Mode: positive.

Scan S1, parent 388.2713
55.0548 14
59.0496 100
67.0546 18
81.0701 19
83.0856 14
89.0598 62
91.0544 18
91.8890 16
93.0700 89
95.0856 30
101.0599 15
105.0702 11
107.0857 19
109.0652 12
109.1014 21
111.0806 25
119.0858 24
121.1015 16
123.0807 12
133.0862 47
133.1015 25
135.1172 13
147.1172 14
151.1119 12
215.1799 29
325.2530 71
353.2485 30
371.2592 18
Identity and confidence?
By mass alone: 151.1119 C10H15O+, 147.1172 C11H15+, 135.1172 C10H15+, 133.1015 C10H13+, 133.0862 C6H13O3+, 123.0807 C8H11O+, 121.1015 C9H13+, 119.0858 C9H11+, 111.0806 C7H11O+, 109.1014 C8H13+, 109.0652 C7H9O+, 107.0857 C8H11+, 105.0702 C8H9+, 101.0599 C5H9O2+, 95.0856 C7H11+, 93.0700 C7H9+, 91.0544 C7H7+, 89.0598 C4H9O2+, 83.0856 C6H11+, 81.0701 C6H9+, 67.0546 C5H7+, 59.0496 C3H7O+, 55.0548 C4H7+. Often a marker: 133.0862 (polyethylene glycol unit), 91.0544 (benzyl or tropylium), 89.0598 (polyethylene glycol unit); isomers are possible. RT = 280 s

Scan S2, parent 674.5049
55.0548 5 C4H7+
57.0340 10 C3H5O+
59.0496 100 C3H7O+
69.0703 6 C5H9+
81.0701 6 C6H9+
83.0856 5 C6H11+
89.0598 25 C4H9O2+ (*COC(C)CO)
93.0698 4 C7H9+
97.1012 7 C7H13+
107.0858 4 C8H11+
109.1013 4 C8H13+
115.0757 5 C6H11O2+
117.0913 35 C6H13O2+
125.0966 5 C8H13O+
133.0862 14 C6H13O3+
175.1329 11 C9H19O3+
189.1124 4 C9H17O4+
227.1280 10 C12H19O4+
233.1745 4 C12H25O4+
286.1444 7 C17H20NO3+
Best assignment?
Likely PPG (11), CC(O)COC(C)COC(C)COC(C)COC(C)COC(C)COC(C)COC(C)COC(C)COC(C)COC(C)CO (C33H68O12, [M+NH4]+). Likely class: Organooxygen compounds. Confidence 0.86. RT = 280 s.
Possible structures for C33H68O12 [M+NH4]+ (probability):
0.86 PPG (11), CC(O)COC(C)COC(C)COC(C)COC(C)COC(C)COC(C)COC(C)COC(C)COC(C)COC(C)CO
0.14 none of these

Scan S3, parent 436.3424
67.0546 27 C5H7+
70.0655 22
72.0811 21
81.0701 42 C6H9+
95.0856 36 C7H11+
107.0857 25 C8H11+
109.1014 30 C8H13+
119.0858 20 C9H11+
121.1016 21 C9H13+
128.1072 84
145.1014 41 C11H13+
145.1338 29
147.0807 19 C10H11O+
149.1326 18 C11H17+
180.1019 19 C10H14NO2+
273.1856 18
309.2577 85 C23H33+
310.2614 29
337.2529 27 C24H33O+ (loss of C2H13NO3)
344.2585 25
355.2632 78 C24H35O2+ (loss of C2H11NO2)
356.2666 23
373.2740 95 C24H37O3+ (loss of C2H9NO)
374.2780 28
391.2847 23 C24H39O4+ (loss of C2H7N)
417.3113 100
418.3151 59
436.3433 54 precursor
Identity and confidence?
Tentative composition C26H46NO4+. Confidence 0.59. RT = 280 s

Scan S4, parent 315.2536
57.0704 14 C4H9+
67.0546 55 C5H7+
69.0702 24 C5H9+
71.0859 30 C5H11+
81.0701 93 C6H9+
83.0857 23 C6H11+
85.1013 22 C6H13+
93.0700 21 C7H9+
95.0856 100 C7H11+
97.1013 15 C7H13+
99.0806 25 C6H11O+
107.0857 22 C8H11+
109.1014 38 C8H13+
113.0963 15 C7H13O+
119.0858 15 C9H11+
121.1013 18 C9H13+
123.1170 25 C9H15+
133.1015 18 C10H13+
135.1172 19 C10H15+
137.1329 24 C10H17+
147.1173 23 C11H15+
149.0599 34
149.1328 18 C11H17+
161.1325 18 C12H17+
243.2112 15 C18H27+ (loss of H8O4)
261.2219 14 C18H29O+ (loss of 3 H2O)
279.2320 82 C18H31O2+ (loss of 2 H2O)
280.2358 16
What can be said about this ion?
Ion C18H35O4+, likely [M+H]+ of C18H34O4; structure open. Likely class: Fatty Acyls. Confidence 0.92. RT = 281 s

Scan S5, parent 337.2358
81.0701 4 C6H9+
93.0699 5 C7H9+
95.0856 6 C7H11+
99.0442 4 C5H7O2+
107.0857 7 C8H11+
109.1014 6 C8H13+
119.0857 4 C9H11+
121.1015 4 C9H13+
131.0860 5 C10H11+
133.1015 4 C10H13+
135.1173 4 C10H15+
147.1171 3 C11H15+
159.1169 4 C12H15+
163.0754 4
171.1172 5 C13H15+
183.1173 4
185.1329 4 C14H17+
199.1488 4 C15H19+
209.1329 9
211.1486 4
225.1640 4
227.1430 7
237.1640 3
255.1748 8
293.2271 4
309.2567 7
319.2421 18
337.2349 100 precursor
What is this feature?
Composition C18H34NaO4+; not identified further. Likely class: Fatty Acyls. Another ion of the same compound would help confirm this. Confidence 0.98. RT = 281 s

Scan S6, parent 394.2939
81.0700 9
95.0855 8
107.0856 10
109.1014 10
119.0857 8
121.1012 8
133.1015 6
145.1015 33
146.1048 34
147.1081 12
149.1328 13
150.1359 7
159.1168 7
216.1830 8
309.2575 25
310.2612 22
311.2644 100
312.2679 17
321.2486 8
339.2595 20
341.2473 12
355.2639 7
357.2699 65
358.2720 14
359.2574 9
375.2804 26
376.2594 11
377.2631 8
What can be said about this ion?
Tentative composition C23H40NO4+. A better scan would help confirm this. Some main peaks are unassigned, so the spectrum may be mixed. RT = 281 s

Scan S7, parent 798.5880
145.1014 8 C11H13+
309.2576 36 C23H33+
310.2610 7
337.2527 9 C24H33O+
355.2631 29 C24H35O2+
356.2666 6
373.2737 61 C24H37O3+
374.2771 15
391.2842 100 C24H39O4+
392.2876 26
What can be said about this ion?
[2M+NH4]+ of C24H38O4; probably 12-Ketolithocholic acid, CC(CCC(=O)O)C1CCC2C3CCC4CC(O)CCC4(C)C3CC(=O)C12C or a near isomer. Likely class: Steroids and steroid derivatives. Another ion of the same compound would help confirm this. Confidence 0.76. RT = 282 s

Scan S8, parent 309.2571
81.0700 10 C6H9+
83.0856 4 C6H11+
93.0700 10 C7H9+
95.0856 9 C7H11+
99.0441 6
105.0701 6 C8H9+
107.0856 8 C8H11+
109.1013 8 C8H13+
119.0858 6 C9H11+
121.1014 8 C9H13+
127.1120 8
133.1017 5 C10H13+
134.0968 9
135.1172 6 C10H15+
145.1015 54 C11H13+
146.1047 6
147.1172 11 C11H15+
149.1327 21 C11H17+
155.1069 5
159.1170 6 C12H15+
161.1325 6 C12H17+
199.1488 8 C15H19+
201.1643 10 C15H21+
213.1641 8 C16H21+ (loss of C7H12)
215.1796 9 C16H23+ (loss of C7H10)
227.1795 7 C17H23+ (loss of C6H10)
291.1951 7
309.2577 100 precursor
What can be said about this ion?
Tentative composition C23H33+. Confidence 0.58. RT = 282 s

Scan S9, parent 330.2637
55.0547 12 C4H7+
67.0546 30 C5H7+
69.0702 21 C5H9+
79.0544 11 C6H7+
81.0700 49 C6H9+
83.0857 19 C6H11+
93.0699 30 C7H9+
95.0856 37 C7H11+
97.1013 16 C7H13+
98.9843 100
105.0701 10 C8H9+
107.0856 21 C8H11+
109.1013 36 C8H13+
119.0858 11 C9H11+
121.1015 17 C9H13+
123.1171 13 C9H15+
125.0964 15 C8H13O+
133.1016 12 C10H13+
135.1171 16 C10H15+
149.0599 29 C9H9O2+
149.1326 14 C11H17+
155.1068 20 C9H15O2+
173.1174 20 C9H17O3+
176.9896 11
277.2161 48 C18H29O2+ (loss of 2 H2O + NH3)
279.2323 19
286.1430 11
295.2271 22 C18H31O3+ (loss of H2O + NH3)
Identity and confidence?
Ion C18H36NO4+, likely [M+NH4]+ of C18H32O4; structure open. Confidence 0.95. RT = 283 s

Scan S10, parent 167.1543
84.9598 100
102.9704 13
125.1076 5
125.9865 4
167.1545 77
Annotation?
Tentative composition C10H19N2+. This spectrum alone may not be enough to confirm it. Some main peaks are unassigned, so the spectrum may be mixed. RT = 285 s

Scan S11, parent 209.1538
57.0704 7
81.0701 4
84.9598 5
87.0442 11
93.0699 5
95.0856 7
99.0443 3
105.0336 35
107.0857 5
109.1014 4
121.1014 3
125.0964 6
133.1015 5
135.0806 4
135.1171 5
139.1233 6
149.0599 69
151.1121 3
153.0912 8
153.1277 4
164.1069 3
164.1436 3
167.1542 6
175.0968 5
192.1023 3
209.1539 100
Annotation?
Tentative composition C13H21O2+. RT = 286 s

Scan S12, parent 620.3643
55.0547 9 C4H7+
67.0546 5 C5H7+
79.0545 4 C6H7+
83.0857 12 C6H11+
97.1013 32 C7H13+
107.0856 9 C8H11+
125.0964 47 C8H13O+
126.0998 4
135.0807 5 C9H11O+
153.0910 13 C9H13O2+
171.1016 21 C9H15O3+
189.1125 33 C9H17O4+
190.1161 5
227.1279 100 C12H19O4+
228.1311 14
245.1384 8 C12H21O5+
379.2119 5
397.2221 33 C21H33O7+
398.2258 6
415.2328 41 C21H35O8+
416.2355 9
Identity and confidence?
Tentative composition C30H54NO12+. RT = 288 s

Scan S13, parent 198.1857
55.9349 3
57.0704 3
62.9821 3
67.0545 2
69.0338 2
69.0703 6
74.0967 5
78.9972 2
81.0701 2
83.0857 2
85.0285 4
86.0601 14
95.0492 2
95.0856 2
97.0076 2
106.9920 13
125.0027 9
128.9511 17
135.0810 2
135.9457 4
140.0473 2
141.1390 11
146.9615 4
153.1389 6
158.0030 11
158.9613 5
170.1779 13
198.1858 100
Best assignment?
Tentative composition C12H24NO+. This spectrum alone may not be enough to confirm it. RT = 289 s

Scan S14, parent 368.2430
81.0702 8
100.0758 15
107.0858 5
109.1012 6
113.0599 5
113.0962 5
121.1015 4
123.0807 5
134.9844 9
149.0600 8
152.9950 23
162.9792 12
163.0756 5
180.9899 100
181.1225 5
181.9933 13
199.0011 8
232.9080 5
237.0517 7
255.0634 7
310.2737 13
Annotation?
Tentative composition C20H34NO5+. Some main peaks are unassigned, so the spectrum may be mixed. RT = 291 s

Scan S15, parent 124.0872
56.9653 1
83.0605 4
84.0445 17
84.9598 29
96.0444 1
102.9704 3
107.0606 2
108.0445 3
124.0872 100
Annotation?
Tentative composition C6H10N3+. This spectrum alone may not be enough to confirm it. RT = 292 s

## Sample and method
Species: Homo sapiens
Instrument: Q Exactive
Study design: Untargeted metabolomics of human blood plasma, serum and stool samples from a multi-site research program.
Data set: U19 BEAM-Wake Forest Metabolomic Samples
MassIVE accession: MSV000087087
